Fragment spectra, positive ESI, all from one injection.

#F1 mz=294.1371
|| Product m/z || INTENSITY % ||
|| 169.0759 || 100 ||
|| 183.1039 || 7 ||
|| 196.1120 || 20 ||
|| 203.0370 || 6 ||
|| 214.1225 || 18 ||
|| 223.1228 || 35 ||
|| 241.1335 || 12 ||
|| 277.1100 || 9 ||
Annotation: Formula candidates: C15H21ClN3O+ (38% of fragment height). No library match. Retention 2980 s.

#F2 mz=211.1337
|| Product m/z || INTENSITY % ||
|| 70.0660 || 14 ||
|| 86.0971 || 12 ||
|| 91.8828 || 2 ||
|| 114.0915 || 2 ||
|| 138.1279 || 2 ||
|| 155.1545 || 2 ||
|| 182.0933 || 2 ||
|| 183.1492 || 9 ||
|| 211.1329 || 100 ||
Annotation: Fragments with one fitting formula: 138.1279 C9H16N+. No formula scored well. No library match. Retention 2981 s.

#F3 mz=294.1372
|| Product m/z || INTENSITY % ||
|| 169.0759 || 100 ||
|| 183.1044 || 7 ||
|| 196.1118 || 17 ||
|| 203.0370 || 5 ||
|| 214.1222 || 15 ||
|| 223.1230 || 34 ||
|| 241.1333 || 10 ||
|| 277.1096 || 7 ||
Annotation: Formula candidates: C14H21N3O2P+ (67% of fragment height). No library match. Retention 2982 s.

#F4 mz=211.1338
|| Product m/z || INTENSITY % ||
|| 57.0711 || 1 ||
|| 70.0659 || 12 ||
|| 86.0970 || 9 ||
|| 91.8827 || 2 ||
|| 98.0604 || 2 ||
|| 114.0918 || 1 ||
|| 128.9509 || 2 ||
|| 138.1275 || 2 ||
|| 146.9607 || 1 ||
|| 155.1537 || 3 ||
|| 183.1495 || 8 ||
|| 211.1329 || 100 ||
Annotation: No formula scored well. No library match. Retention 2984 s.

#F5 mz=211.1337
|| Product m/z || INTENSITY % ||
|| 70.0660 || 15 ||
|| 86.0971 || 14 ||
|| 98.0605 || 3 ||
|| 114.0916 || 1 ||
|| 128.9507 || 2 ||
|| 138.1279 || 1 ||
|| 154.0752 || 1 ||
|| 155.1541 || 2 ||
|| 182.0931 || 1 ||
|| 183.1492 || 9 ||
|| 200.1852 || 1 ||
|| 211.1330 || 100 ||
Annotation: Fragments with one fitting formula: 138.1279 C9H16N+. No formula scored well. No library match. Retention 2985 s.

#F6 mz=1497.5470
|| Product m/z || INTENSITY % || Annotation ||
|| 122.0600 || 23 || C7H8NO+ ||
|| 130.0653 || 25 || C9H8N+ ||
|| 159.0916 || 100 || C10H11N2+ ||
|| 205.0967 || 9 || C11H13N2O2+ ||
|| 225.1024 || 14 || C14H13N2O+ ||
|| 237.0871 || 10 || C11H13N2O4+ ||
|| 259.0711 || 11 || C13H11N2O4+ ||
|| 265.1192 || 13 ||  ||
|| 270.1226 || 9 ||  ||
|| 285.0859 || 9 ||  ||
|| 305.0768 || 20 || C14H13N2O6+ ||
|| 330.1450 || 13 || C17H20N3O4+ ||
|| 423.2035 || 20 ||  ||
|| 469.2106 || 12 ||  ||
|| 566.2244 || 20 ||  ||
|| 584.2372 || 13 ||  ||
|| 680.2676 || 9 ||  ||
|| 681.2518 || 16 ||  ||
Annotation: Ion C67H81N14O26+, likely [M+H]+ of C67H80N14O26; structure open. (p = 0.89). Retention 2986 s.
Structure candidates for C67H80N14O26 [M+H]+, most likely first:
- 0.47 Calcium-dependent antibiotic, CCCC1OC1C(=O)NC(CO)C(=O)NC1C(=O)NC(Cc2c[nH]c3ccccc23)C(=O)NC(CC(=O)O)C(=O)NC(CC(=O)O)C(=O)NC(c2ccc(O)cc2)C(=O)NC(CC(=O)O)C(=O)NCC(=O)NC(C(O)C(N)=O)C(=O)NC(C(C)CC(=O)O)C(=O)NC(Cc2c[nH]c3ccccc23)C(=O)OC1C
- 0.53 not listed

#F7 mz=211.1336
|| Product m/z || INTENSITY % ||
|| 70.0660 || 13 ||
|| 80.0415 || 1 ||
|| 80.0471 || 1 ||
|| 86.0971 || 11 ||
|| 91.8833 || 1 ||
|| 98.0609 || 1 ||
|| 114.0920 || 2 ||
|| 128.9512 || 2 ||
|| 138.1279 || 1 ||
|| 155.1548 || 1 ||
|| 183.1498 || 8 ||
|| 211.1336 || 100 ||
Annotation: Fragments with one fitting formula: 138.1279 C9H16N+. No formula scored well. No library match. Retention 2988 s.

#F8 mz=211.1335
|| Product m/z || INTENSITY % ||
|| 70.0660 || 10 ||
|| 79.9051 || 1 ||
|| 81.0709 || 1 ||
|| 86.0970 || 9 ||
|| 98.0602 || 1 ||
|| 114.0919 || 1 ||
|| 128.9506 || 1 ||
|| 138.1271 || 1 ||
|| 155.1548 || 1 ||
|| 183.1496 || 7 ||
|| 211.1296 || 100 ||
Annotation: No formula scored well. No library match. Retention 2991 s.

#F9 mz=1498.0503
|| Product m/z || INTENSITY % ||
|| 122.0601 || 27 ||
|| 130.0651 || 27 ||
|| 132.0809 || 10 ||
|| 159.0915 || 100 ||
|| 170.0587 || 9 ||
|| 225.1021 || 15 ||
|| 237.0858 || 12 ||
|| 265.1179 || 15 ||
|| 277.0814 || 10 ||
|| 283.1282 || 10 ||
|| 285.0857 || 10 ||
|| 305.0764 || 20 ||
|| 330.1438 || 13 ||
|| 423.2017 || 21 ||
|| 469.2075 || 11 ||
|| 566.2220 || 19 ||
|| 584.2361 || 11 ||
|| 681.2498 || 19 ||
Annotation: Fragments with one fitting formula: 159.0915 C10H11N2+, 132.0809 C9H10N+, 130.0651 C9H8N+, 122.0601 C7H8NO+. No formula scored well. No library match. Retention 2992 s.

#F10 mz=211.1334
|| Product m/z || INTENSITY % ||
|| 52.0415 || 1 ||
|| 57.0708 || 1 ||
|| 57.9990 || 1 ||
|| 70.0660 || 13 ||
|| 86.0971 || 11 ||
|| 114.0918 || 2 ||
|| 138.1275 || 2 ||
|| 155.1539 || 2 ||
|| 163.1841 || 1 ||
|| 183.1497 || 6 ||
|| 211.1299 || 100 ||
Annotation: No formula scored well. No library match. Retention 2993 s.

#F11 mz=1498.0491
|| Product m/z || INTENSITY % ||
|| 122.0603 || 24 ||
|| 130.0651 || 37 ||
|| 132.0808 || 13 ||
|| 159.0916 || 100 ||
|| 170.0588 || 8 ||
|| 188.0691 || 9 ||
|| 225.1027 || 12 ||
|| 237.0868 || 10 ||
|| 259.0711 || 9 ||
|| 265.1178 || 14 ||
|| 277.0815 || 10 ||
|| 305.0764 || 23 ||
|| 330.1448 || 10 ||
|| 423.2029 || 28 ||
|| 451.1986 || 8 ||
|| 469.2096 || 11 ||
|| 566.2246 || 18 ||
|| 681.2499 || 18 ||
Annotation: Fragments with one fitting formula: 159.0916 C10H11N2+, 132.0808 C9H10N+, 130.0651 C9H8N+, 122.0603 C7H8NO+. No formula scored well. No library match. Retention 2993 s.

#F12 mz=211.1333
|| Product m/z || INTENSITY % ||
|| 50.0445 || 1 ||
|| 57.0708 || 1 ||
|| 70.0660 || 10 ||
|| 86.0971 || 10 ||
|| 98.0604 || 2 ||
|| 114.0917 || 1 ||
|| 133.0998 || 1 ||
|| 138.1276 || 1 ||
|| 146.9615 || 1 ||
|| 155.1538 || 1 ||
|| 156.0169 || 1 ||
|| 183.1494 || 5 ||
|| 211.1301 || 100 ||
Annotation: Fragments with one fitting formula: 138.1276 C9H16N+. No formula scored well. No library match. Retention 2994 s.

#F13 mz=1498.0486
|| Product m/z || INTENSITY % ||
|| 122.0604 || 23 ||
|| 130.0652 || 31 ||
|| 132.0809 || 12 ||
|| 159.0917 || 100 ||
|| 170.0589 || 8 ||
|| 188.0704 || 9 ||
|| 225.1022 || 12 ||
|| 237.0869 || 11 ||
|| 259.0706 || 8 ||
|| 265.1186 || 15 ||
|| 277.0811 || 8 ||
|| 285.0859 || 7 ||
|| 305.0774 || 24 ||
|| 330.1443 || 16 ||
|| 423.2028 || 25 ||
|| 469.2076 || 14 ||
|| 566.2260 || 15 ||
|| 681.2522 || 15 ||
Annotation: Fragments with one fitting formula: 159.0917 C10H11N2+, 132.0809 C9H10N+, 130.0652 C9H8N+, 122.0604 C7H8NO+. No formula scored well. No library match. Retention 2994 s.

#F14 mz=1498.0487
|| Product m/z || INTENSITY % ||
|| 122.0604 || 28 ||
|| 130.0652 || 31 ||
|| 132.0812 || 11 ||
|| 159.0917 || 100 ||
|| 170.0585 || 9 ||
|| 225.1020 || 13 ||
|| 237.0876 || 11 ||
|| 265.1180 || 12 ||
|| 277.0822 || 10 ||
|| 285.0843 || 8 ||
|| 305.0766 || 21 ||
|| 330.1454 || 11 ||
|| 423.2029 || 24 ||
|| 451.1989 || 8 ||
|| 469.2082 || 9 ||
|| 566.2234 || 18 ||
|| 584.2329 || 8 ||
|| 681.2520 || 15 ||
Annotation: Fragments with one fitting formula: 159.0917 C10H11N2+, 132.0812 C9H10N+, 130.0652 C9H8N+, 122.0604 C7H8NO+. No formula scored well. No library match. Retention 2996 s.

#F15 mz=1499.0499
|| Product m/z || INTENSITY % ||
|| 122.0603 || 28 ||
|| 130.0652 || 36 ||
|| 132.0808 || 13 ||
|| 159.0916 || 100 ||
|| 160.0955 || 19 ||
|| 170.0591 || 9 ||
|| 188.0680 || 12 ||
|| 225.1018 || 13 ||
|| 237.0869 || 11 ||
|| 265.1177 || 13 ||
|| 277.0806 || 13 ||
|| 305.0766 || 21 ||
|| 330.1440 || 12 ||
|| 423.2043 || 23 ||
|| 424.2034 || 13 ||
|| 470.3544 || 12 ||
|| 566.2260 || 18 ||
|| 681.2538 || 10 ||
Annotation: Fragments with one fitting formula: 159.0916 C10H11N2+, 132.0808 C9H10N+, 130.0652 C9H8N+, 122.0603 C7H8NO+. No formula scored well. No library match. Retention 2996 s.

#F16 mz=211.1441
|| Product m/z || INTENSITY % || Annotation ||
|| 69.9328 || 10 ||  ||
|| 70.0660 || 80 || C4H8N+ loss of C7H11NO2 ||
|| 75.0615 || 9 ||  ||
|| 84.9676 || 9 ||  ||
|| 86.0970 || 69 || C5H12N+ loss of C6H7NO2 ||
|| 95.0409 || 10 ||  ||
|| 128.9694 || 11 ||  ||
|| 150.8958 || 11 ||  ||
|| 182.0924 || 11 ||  ||
|| 183.1489 || 38 || C10H19N2O+ loss of CO ||
|| 211.1472 || 100 ||  ||
Annotation: [M+H]+ of C11H18N2O2; a weak lead is Cyclo(proline-leucine), CC(C)CC1NC(=O)C2CCCN2C1=O or something close to it. Likely class: Carboxylic acids and derivatives. (p = 0.53). Retention 2997 s.
Structure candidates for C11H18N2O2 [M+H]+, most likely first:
- 0.53 Cyclo(proline-leucine), CC(C)CC1NC(=O)C2CCCN2C1=O
- 0.47 not listed

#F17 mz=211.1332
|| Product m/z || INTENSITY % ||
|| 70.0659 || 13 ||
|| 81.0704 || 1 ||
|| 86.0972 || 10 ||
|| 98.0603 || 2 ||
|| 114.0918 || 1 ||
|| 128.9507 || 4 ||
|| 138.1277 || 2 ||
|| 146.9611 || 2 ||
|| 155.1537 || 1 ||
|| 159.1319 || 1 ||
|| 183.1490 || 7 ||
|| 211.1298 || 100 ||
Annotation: Fragments with one fitting formula: 138.1277 C9H16N+, 81.0704 C6H9+. No formula scored well. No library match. Retention 2997 s.

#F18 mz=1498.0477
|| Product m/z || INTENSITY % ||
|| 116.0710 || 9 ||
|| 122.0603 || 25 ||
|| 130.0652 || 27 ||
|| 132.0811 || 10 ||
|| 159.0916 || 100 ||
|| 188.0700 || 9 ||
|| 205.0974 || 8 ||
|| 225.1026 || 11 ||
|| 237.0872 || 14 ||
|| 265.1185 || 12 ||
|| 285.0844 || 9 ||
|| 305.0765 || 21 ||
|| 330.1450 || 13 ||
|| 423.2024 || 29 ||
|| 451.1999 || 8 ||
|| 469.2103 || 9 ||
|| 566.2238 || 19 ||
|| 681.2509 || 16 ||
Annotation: Fragments with one fitting formula: 159.0916 C10H11N2+, 132.0811 C9H10N+, 130.0652 C9H8N+, 122.0603 C7H8NO+, 116.0710 C5H10NO2+. No formula scored well. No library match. Retention 2999 s.

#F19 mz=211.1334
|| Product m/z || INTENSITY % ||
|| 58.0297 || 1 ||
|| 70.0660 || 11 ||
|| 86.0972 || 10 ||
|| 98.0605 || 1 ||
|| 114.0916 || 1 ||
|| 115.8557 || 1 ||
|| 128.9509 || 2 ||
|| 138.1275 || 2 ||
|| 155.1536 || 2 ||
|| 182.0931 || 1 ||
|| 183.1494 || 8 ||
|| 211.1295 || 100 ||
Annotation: No formula scored well. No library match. Retention 2999 s.

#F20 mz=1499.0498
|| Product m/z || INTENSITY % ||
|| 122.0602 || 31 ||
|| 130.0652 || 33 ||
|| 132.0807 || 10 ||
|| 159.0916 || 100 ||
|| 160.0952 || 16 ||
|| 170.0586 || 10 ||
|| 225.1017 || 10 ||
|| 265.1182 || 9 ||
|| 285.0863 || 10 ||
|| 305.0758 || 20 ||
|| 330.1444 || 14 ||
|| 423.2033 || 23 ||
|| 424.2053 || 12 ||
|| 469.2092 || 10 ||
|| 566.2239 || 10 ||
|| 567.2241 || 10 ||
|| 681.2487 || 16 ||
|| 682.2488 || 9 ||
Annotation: Fragments with one fitting formula: 159.0916 C10H11N2+, 132.0807 C9H10N+, 130.0652 C9H8N+, 122.0602 C7H8NO+. No formula scored well. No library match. Retention 2999 s.

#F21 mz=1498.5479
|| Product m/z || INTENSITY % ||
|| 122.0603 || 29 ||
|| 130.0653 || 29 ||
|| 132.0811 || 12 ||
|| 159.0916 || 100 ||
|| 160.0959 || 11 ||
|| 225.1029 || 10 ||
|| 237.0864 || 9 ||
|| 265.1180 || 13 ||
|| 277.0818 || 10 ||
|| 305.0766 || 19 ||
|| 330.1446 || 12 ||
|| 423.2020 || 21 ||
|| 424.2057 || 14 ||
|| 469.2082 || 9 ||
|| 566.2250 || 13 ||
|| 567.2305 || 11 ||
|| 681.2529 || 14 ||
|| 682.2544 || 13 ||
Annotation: [M+H]+ of C67H80N14O26; a weak lead is Calcium-dependent antibiotic, CCCC1OC1C(=O)NC(CO)C(=O)NC1C(=O)NC(Cc2c[nH]c3ccccc23)C(=O)NC(CC(=O)O)C(=O)NC(CC(=O)O)C(=O)NC(c2ccc(O)cc2)C(=O)NC(CC(=O)O)C(=O)NCC(=O)NC(C(O)C(N)=O)C(=O)NC(C(C)CC(=O)O)C(=O)NC(Cc2c[nH]c3ccccc23)C(=O)OC1C or something close to it. The selected precursor is its M+1 isotope peak. (p = 0.52). Retention 3000 s.

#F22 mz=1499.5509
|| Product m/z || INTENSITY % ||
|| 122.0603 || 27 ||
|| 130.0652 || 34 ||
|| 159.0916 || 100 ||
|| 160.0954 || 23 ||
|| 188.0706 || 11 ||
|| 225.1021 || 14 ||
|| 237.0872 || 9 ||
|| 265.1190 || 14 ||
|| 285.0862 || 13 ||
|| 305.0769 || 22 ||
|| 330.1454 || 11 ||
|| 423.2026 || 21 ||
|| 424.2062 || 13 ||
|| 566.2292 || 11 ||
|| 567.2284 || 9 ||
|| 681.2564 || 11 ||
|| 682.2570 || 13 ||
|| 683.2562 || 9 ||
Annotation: [M+H]+ of C67H80N14O26; a weak lead is Calcium-dependent antibiotic, CCCC1OC1C(=O)NC(CO)C(=O)NC1C(=O)NC(Cc2c[nH]c3ccccc23)C(=O)NC(CC(=O)O)C(=O)NC(CC(=O)O)C(=O)NC(c2ccc(O)cc2)C(=O)NC(CC(=O)O)C(=O)NCC(=O)NC(C(O)C(N)=O)C(=O)NC(C(C)CC(=O)O)C(=O)NC(Cc2c[nH]c3ccccc23)C(=O)OC1C or something close to it. Likely class: Peptidomimetics. The selected precursor is its M+2 isotope peak. (p = 0.51). Retention 3000 s.

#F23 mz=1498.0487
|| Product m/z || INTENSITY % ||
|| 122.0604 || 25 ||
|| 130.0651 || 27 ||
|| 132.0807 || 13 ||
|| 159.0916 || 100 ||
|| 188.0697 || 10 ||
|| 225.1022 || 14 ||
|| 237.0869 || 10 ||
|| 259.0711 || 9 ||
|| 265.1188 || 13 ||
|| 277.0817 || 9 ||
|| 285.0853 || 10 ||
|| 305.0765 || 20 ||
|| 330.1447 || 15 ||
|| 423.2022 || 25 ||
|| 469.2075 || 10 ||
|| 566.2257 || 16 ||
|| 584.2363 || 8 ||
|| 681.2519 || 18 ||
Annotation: Fragments with one fitting formula: 159.0916 C10H11N2+, 132.0807 C9H10N+, 130.0651 C9H8N+, 122.0604 C7H8NO+. No formula scored well. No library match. Retention 3000 s.

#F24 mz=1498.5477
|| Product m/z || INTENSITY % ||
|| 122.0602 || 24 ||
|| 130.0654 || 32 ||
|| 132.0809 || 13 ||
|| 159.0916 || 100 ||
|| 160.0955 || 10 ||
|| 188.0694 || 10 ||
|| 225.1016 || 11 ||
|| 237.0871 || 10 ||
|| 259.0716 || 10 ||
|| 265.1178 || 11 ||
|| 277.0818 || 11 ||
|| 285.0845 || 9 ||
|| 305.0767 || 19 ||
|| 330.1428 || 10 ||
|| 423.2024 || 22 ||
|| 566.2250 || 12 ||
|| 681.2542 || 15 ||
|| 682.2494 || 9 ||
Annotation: [M+H]+ of C67H80N14O26; a weak lead is Calcium-dependent antibiotic, CCCC1OC1C(=O)NC(CO)C(=O)NC1C(=O)NC(Cc2c[nH]c3ccccc23)C(=O)NC(CC(=O)O)C(=O)NC(CC(=O)O)C(=O)NC(c2ccc(O)cc2)C(=O)NC(CC(=O)O)C(=O)NCC(=O)NC(C(O)C(N)=O)C(=O)NC(C(C)CC(=O)O)C(=O)NC(Cc2c[nH]c3ccccc23)C(=O)OC1C or something close to it. The selected precursor is its M+1 isotope peak. (p = 0.52). Retention 3002 s.

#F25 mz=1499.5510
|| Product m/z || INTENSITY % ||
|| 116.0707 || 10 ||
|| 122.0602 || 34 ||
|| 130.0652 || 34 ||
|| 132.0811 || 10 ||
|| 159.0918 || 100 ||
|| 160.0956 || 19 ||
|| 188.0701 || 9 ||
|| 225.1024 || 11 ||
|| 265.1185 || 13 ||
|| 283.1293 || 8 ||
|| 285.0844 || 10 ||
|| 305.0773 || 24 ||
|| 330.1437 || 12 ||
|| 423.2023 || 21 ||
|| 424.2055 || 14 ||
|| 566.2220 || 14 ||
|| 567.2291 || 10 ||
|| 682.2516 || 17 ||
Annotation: [M+H]+ of C67H80N14O26; a weak lead is Calcium-dependent antibiotic, CCCC1OC1C(=O)NC(CO)C(=O)NC1C(=O)NC(Cc2c[nH]c3ccccc23)C(=O)NC(CC(=O)O)C(=O)NC(CC(=O)O)C(=O)NC(c2ccc(O)cc2)C(=O)NC(CC(=O)O)C(=O)NCC(=O)NC(C(O)C(N)=O)C(=O)NC(C(C)CC(=O)O)C(=O)NC(Cc2c[nH]c3ccccc23)C(=O)OC1C or something close to it. The selected precursor is its M+2 isotope peak. (p = 0.51). Retention 3002 s.

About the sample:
Organism or sample type: Streptomyces coelicolor
Mass spectrometer: Diones UltiMate 3000
Preparation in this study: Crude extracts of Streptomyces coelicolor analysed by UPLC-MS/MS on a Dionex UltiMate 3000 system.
Study: Streptomyces data August 2019
